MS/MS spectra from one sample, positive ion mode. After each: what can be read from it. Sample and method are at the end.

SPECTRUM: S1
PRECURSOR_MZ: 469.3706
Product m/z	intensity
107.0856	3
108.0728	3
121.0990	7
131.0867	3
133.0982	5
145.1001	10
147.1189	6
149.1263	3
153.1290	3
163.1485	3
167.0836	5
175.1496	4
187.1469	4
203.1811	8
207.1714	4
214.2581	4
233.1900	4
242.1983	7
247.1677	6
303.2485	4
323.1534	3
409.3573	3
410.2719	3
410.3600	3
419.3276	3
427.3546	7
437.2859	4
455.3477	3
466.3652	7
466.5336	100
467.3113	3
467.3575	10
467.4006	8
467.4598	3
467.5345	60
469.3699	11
Ion formula probably C31H49O3+. A better scan would help confirm this. Much of the strong signal is not assigned to this ion. Observed at 7.9 min.

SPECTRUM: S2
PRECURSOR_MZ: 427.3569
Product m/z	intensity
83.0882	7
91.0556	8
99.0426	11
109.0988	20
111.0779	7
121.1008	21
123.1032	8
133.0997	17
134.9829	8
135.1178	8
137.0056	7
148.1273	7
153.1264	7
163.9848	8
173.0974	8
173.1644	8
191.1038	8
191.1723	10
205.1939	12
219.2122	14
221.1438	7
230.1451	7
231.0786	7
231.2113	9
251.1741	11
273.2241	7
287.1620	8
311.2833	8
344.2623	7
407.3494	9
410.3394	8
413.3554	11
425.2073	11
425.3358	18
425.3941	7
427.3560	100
Ion formula probably C29H47O2+. Observed at 7.9 min.

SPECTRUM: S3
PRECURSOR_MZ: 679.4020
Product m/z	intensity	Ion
117.0900	20	C6H13O2+
123.1149	3
137.1106	5
164.9227	3
169.0477	3
175.1336	12	C9H19O3+
204.1514	6
205.1200	2
225.1720	3
227.1229	2
233.1754	12	C12H25O4+
234.1661	3
291.1612	3
291.2184	2
293.1053	3
324.0803	3
327.1891	3
337.0514	3
337.1045	31
338.1125	10	C20H18O5+•
365.1358	72	C22H21O5+
366.1344	13
407.1814	3
409.2538	3
409.4888	3
438.3016	3
511.2923	3
527.3911	3
549.2584	4
623.3344	4
660.3785	4
665.4589	2
667.8979	3
675.9771	4
677.4123	12
679.4039	100	precursor
Ion formula probably C37H59O11+. A better scan would help confirm this. Observed at 7.9 min.

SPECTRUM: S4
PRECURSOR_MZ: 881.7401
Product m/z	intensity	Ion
115.0772	3
121.0650	2
133.0853	2
151.0641	2
188.1205	2
196.1440	2
248.9634	2
272.0121	2
288.2391	2
309.2816	3
339.2621	2
384.2797	2
427.3058	2
434.7364	3
434.9618	2
441.2754	4
441.3723	100	C30H49O2+
442.3778	44
443.3822	7
445.3224	3
533.3804	2
555.6833	2
624.3181	2
648.8806	2
762.4060	2
863.5894	6
877.5184	5
877.5562	4
877.6245	3
878.4877	3
878.5512	5
878.6031	6
879.0721	7
879.5373	7
879.6196	3
880.0613	2
Ion formula probably C60H97O4+. Likely class: Prenol lipids. Observed at 8.0 min.

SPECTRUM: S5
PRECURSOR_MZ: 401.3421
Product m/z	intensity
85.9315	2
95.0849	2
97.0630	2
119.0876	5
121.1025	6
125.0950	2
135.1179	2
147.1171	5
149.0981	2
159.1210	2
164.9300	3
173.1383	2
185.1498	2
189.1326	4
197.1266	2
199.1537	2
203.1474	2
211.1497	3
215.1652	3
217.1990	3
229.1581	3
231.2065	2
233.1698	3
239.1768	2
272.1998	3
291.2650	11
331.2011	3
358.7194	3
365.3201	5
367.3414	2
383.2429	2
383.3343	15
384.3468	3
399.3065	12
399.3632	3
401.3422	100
Ion formula probably C27H45O2+. Observed at 8.0 min.

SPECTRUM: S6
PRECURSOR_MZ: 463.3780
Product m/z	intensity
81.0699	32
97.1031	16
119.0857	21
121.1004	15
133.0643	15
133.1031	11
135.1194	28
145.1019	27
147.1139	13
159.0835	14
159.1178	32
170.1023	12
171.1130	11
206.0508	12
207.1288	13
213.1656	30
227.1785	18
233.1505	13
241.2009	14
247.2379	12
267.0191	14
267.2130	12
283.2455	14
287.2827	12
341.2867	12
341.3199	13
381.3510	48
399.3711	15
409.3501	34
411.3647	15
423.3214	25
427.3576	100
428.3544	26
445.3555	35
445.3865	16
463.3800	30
Ion formula probably C29H51O4+. Observed at 8.0 min.

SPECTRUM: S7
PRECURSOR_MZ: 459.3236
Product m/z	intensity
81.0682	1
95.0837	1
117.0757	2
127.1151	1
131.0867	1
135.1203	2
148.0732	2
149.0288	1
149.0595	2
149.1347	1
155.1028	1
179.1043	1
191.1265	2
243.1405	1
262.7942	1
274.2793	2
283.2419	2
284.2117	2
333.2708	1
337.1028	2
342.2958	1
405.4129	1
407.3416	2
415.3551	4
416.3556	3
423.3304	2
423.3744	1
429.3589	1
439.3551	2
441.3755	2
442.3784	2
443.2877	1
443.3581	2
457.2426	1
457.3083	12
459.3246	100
Ion formula probably C30H44NaO2+. Another ion of the same compound would help confirm this. Observed at 8.0 min.

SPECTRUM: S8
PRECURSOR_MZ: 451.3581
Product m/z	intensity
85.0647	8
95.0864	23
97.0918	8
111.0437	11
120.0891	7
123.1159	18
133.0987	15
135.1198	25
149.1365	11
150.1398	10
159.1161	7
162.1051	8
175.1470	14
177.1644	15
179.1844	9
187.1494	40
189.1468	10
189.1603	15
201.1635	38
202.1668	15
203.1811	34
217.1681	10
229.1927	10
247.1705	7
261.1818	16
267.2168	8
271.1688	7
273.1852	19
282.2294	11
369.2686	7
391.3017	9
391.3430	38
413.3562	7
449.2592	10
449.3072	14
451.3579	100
Ion formula probably C31H47O2+. Observed at 7.9 min.

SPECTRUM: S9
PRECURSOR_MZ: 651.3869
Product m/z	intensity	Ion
109.0566	3
115.0747	10	C6H11O2+
117.0920	5
120.9684	3
137.0575	3
137.1071	4
159.1087	3
175.1336	10	C9H19O3+
191.0734	4
203.1259	3
204.9897	8
207.0079	5
232.9839	5
234.9693	3
262.2043	3
278.9916	29
282.7137	3
291.2193	7
296.9977	6
298.0070	3
337.1061	100	C20H17O5+
338.1099	12
339.1101	5
342.9452	3
355.2598	3
409.1282	5	C23H21O7+
447.1760	4
465.1959	7
521.2547	6	C31H37O7+
522.2659	3
577.3125	14	C35H45O7+ loss of C4H10O
585.9936	3
648.4412	8
649.1966	4
649.4543	6
651.3925	5	precursor
Ion formula probably C39H55O8+. A better scan would help confirm this. Observed at 7.9 min.

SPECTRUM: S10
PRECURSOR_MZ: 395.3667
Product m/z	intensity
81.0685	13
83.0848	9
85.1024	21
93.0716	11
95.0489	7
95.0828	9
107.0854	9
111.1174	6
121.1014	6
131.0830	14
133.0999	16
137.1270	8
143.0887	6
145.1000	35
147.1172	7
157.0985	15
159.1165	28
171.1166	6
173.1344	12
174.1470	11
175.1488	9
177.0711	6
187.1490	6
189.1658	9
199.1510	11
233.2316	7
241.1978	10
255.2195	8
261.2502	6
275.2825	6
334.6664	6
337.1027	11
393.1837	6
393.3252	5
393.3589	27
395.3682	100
Ion formula probably C29H47+. Observed at 7.8 min.

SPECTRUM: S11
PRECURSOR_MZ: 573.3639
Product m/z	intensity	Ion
87.0449	5	C4H7O2+
117.1041	4
135.0932	4
139.0395	6	C7H7O3+
149.0623	4
150.0627	3
151.0873	3
165.0190	26	C8H5O4+
167.0317	7
171.0265	6
183.0296	7	C8H7O5+
211.0226	17	C9H7O6+
239.0186	8	C10H7O7+
256.2590	3
257.0297	100	C10H9O8+
258.0298	13
277.1398	4
313.0966	14
314.0980	3
353.2657	3
365.1339	5
369.1516	9
370.1513	10
387.1691	5
395.2191	4
411.3625	4
419.2139	3
443.2243	12
444.2253	7
460.3322	3
499.2923	15	C26H43O9+ loss of C4H10O
500.2863	8
515.4669	3
555.4236	3
571.3560	6
571.4099	9
C30H53O10+; most likely C30H52O10 as [M+H]+. No structure assigned. Observed at 7.9 min.

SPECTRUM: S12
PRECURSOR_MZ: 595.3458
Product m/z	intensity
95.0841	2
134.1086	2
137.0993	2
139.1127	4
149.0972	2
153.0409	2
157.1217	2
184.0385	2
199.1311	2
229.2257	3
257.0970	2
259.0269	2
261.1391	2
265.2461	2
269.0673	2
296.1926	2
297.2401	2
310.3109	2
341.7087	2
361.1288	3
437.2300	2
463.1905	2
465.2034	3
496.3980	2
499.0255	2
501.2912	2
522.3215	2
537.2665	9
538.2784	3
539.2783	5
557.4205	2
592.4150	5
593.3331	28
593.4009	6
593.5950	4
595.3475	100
Ion formula probably C30H52NaO10+. Another ion of the same compound would help confirm this. Observed at 7.9 min.

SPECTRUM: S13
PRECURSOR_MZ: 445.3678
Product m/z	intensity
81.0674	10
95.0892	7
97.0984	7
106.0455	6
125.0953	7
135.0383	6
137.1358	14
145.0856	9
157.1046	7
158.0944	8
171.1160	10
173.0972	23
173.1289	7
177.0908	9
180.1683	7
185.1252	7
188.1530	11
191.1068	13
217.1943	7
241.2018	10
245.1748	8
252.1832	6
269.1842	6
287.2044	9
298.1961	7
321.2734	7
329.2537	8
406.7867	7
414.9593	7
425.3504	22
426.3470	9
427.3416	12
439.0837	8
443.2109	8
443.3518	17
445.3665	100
Ion formula probably C29H49O3+. Observed at 7.9 min.

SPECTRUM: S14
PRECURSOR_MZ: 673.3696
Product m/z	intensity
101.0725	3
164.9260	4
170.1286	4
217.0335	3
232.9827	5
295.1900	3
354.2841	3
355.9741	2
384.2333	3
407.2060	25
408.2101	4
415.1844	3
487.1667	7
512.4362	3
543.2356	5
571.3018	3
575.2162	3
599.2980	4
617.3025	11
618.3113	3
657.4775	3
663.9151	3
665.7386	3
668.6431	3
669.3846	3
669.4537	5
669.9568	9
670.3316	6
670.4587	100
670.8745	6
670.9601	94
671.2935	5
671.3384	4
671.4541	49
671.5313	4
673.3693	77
Ion formula probably C39H54NaO8+. Another ion of the same compound would help confirm this. Much of the strong signal is not assigned to this ion. Observed at 7.9 min.

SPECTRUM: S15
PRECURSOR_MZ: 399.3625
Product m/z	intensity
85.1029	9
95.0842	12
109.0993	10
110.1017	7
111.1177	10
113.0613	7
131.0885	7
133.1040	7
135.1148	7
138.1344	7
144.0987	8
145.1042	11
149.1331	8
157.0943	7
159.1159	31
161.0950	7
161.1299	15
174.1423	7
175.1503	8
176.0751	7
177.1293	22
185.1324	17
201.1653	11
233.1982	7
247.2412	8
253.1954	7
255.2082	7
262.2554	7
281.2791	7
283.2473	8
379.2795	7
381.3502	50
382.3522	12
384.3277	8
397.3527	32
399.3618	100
The ion is C28H47O+. Observed at 8.1 min.

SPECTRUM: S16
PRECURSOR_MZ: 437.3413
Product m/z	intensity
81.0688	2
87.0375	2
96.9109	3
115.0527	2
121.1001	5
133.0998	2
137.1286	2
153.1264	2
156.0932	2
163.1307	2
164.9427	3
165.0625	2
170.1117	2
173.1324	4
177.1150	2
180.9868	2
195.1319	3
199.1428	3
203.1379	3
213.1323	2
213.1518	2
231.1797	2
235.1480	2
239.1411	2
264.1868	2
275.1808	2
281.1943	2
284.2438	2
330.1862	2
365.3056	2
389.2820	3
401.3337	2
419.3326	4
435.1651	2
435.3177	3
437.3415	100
Ion formula probably C30H45O2+. Observed at 8.0 min.

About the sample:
Sample origin: Homo sapiens
Mass spectrometer: maXis
Sample: material: feces
Project: Danone fermentation study
Keywords: fecal, fermentation, fermented foods
